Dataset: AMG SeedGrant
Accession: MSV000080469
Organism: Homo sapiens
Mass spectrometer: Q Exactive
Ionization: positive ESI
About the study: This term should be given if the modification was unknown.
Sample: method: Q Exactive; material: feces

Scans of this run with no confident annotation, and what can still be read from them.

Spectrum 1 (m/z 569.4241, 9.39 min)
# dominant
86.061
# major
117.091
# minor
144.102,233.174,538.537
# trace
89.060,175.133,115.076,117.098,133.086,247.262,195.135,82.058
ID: By mass alone: 144.102 C7H14NO2+, 133.086 C6H13O3+, 117.091 C6H13O2+, 115.076 C6H11O2+, 89.060 C4H9O2+, 86.061 C4H8NO+.

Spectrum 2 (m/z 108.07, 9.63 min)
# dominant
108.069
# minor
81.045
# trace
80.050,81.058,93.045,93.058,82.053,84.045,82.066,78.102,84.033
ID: By mass alone: 93.045 C5H5N2+, 81.045 C4H5N2+, 80.050 C5H6N+.

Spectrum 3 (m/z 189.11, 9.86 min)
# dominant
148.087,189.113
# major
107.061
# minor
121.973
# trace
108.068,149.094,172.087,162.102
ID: By mass alone: 107.061 C6H7N2+.

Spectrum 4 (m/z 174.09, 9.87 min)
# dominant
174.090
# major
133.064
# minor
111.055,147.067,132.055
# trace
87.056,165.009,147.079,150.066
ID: By mass alone: 132.055 C7H6N3+, 87.056 C3H7N2O+.

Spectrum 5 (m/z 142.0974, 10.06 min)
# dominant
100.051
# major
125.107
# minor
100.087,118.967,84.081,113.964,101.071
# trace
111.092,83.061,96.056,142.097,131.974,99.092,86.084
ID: By mass alone: 111.092 C6H11N2+, 101.071 C4H9N2O+, 99.092 C5H11N2+, 84.081 C5H10N+, 83.061 C4H7N2+. Often a marker: 84.081 (lysine or pipecolate immonium); isomers are possible.

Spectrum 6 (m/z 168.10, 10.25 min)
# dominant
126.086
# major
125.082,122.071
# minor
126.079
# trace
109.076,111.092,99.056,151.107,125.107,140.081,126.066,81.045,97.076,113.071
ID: By mass alone: 140.081 C6H10N3O+, 126.066 C5H8N3O+, 125.082 C5H9N4+, 122.071 C6H8N3+, 111.092 C6H11N2+, 109.076 C6H9N2+, 99.056 C4H7N2O+, 97.076 C5H9N2+.

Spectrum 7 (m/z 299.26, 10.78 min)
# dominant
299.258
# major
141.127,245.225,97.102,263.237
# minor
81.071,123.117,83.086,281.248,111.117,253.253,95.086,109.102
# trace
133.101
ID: By mass alone: 141.127 C9H17O+, 111.117 C8H15+, 109.102 C8H13+, 97.102 C7H13+, 95.086 C7H11+, 81.071 C6H9+.

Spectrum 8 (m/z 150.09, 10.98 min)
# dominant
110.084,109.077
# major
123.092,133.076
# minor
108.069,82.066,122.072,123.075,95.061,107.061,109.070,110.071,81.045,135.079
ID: By mass alone: 110.071 C5H8N3+, 107.061 C6H7N2+, 95.061 C5H7N2+, 82.066 C5H8N+, 81.045 C4H5N2+.
